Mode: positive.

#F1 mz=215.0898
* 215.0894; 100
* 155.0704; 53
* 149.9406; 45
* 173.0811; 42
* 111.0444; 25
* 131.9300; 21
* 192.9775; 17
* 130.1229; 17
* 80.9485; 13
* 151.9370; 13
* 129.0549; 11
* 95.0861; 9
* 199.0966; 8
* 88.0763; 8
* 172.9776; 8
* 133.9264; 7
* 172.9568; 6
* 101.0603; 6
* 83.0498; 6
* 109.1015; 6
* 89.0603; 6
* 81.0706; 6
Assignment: Tentative composition C8H16NaO5+. This spectrum alone may not be enough to confirm it. Estimated probability 0.74. RT 3.2 min.

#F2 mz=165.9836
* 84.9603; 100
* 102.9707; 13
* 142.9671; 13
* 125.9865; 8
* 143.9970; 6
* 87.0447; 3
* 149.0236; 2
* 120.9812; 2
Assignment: Reads as inorganic or metal-containing ion. Estimated probability 0.80. RT 3.2 min.

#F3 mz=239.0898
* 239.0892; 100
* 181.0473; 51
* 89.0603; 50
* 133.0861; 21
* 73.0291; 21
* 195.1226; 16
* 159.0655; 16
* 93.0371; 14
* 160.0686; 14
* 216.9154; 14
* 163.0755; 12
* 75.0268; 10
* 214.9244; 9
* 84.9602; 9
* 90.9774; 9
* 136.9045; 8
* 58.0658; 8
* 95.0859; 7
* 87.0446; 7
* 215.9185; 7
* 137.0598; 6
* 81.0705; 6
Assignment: Main product ions: 181.0473 C7H10NaO4+, 163.0755 C10H11O2+, 159.0655 C7H11O4+, 133.0861 C6H13O3+, 89.0603 C4H9O2+, 73.0291 C3H5O2+. Tentative composition C10H16NaO5+. Estimated probability 0.63. RT 3.2 min.

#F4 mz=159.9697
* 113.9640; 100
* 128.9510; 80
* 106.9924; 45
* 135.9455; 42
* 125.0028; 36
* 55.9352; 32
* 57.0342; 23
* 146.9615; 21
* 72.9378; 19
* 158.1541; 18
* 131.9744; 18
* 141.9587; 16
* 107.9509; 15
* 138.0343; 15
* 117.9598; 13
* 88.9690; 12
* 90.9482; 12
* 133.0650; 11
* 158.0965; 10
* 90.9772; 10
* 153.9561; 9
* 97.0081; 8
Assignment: Reads as inorganic or metal-containing ion. Estimated probability 0.80. RT 3.2 min.

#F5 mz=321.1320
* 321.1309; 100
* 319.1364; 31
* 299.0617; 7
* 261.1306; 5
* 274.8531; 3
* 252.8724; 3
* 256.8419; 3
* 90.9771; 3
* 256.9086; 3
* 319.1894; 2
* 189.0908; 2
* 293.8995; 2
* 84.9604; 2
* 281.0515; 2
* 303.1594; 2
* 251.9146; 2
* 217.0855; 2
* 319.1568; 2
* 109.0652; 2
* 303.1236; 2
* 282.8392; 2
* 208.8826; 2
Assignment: Ion formula C12H26KO7+; adduct and structure open. Another ion of the same compound would help confirm this. RT 3.2 min.

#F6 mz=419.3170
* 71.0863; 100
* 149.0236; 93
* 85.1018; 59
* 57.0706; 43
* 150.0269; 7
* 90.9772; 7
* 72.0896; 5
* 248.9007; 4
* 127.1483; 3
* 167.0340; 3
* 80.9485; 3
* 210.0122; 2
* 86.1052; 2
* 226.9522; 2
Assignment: Peaks explained: 149.0236 C8H5O3+, 71.0863 C5H11+. C26H43O4+; most likely C26H42O4 as [M+H]+. No structure assigned. Estimated probability 0.97. RT 3.3 min.
Possible structures for C26H42O4 [M+H]+ (probability): Diisononyl phthalate, CC(C)CCCCCCOC(=O)c1ccccc1C(=O)OCCCCCCC(C)C 0.30 | Bis(3,5,5-trimethylhexyl) phthalate, CC(CCOC(=O)c1ccccc1C(=O)OCCC(C)CC(C)(C)C)CC(C)(C)C 0.05 | bis(2,4-dimethylheptyl) benzene-1,2-dicarboxylate, CCCC(C)CC(C)COC(=O)c1ccccc1C(=O)OCC(C)CC(C)CCC 0.03 | other 0.62

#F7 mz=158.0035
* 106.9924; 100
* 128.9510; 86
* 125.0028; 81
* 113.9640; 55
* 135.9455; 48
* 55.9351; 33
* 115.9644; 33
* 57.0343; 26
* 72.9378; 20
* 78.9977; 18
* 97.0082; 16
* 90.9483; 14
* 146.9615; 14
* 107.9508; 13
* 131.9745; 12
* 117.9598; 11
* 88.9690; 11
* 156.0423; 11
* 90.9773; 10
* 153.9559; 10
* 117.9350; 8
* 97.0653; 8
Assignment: Reads as inorganic or metal-containing ion. Estimated probability 0.80. RT 3.3 min.

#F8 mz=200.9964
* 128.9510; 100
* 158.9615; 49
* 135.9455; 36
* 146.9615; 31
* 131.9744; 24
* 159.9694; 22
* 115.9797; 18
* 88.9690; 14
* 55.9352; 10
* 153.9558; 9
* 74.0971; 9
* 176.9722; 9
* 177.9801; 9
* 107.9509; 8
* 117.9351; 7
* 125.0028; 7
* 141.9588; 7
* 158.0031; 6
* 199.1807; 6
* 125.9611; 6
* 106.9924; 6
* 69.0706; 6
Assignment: Reads as inorganic or metal-containing ion. Estimated probability 0.80. RT 3.3 min.

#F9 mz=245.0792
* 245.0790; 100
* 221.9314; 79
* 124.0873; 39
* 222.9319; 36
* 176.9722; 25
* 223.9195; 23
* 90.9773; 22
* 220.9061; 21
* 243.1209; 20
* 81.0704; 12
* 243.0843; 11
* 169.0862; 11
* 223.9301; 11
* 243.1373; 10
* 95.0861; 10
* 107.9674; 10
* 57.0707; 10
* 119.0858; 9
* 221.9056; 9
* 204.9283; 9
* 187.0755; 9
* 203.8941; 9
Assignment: Tentative composition C12H14NaO4+. Another ion of the same compound would help confirm this. RT 3.4 min.

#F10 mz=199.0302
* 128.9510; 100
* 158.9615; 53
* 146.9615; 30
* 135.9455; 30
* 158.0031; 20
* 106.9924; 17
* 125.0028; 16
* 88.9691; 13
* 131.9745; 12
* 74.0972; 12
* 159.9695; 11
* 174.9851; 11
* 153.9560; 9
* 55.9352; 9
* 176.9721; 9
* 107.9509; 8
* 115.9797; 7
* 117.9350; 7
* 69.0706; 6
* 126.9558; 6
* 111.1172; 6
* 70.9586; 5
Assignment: Reads as inorganic or metal-containing ion. Estimated probability 0.80. RT 3.4 min.

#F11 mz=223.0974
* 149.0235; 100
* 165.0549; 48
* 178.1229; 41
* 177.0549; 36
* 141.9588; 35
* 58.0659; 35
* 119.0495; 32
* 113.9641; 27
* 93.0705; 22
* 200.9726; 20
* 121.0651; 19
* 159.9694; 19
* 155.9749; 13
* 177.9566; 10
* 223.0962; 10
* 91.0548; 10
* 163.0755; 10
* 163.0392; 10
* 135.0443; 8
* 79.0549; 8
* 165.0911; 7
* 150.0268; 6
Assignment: Mass differences fit C2H6O to 177.0549. Fragments: 177.0549 C10H9O3+, 165.0549 C9H9O3+, 149.0235 C8H5O3+, 119.0495 C8H7O+. C12H15O4+; most likely C12H14O4 as [M+H]+. No structure assigned. Estimated probability 0.83. RT 3.4 min.

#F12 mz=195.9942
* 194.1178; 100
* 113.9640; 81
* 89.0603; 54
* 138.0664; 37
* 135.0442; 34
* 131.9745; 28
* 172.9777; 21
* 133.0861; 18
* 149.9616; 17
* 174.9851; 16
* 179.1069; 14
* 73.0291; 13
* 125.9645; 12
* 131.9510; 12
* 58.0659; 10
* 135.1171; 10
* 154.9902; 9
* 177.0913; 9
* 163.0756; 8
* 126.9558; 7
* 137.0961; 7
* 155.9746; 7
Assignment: No formula scored well. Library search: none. RT 3.4 min.

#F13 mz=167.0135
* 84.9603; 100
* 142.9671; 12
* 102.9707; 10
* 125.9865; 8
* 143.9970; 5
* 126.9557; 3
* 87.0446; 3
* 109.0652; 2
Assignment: Reads as inorganic or metal-containing ion. Estimated probability 0.80. RT 3.4 min.

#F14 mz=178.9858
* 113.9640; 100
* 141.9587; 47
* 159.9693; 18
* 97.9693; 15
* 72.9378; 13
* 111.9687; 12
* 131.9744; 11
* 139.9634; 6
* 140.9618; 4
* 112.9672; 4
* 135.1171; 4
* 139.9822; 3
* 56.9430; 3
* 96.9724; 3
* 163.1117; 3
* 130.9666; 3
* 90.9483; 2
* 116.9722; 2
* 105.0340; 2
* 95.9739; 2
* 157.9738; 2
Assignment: Reads as inorganic or metal-containing ion. Estimated probability 0.80. RT 3.4 min.

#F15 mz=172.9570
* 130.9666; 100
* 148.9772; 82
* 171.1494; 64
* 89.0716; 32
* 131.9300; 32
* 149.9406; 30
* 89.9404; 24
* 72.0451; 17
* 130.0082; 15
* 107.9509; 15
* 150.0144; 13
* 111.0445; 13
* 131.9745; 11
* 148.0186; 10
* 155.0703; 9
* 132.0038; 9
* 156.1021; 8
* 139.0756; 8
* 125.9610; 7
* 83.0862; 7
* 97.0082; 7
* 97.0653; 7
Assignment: No formula scored well. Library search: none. RT 3.4 min.

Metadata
Acquired on: Q Exactive HF-X
Study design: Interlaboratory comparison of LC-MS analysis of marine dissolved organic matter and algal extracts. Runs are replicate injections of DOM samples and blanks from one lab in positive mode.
This injection: run type: blank; method: positive mode, MS2, Q Exactive HF-X
Data set: DOM Interlab-LCMS 2021 - lab 18
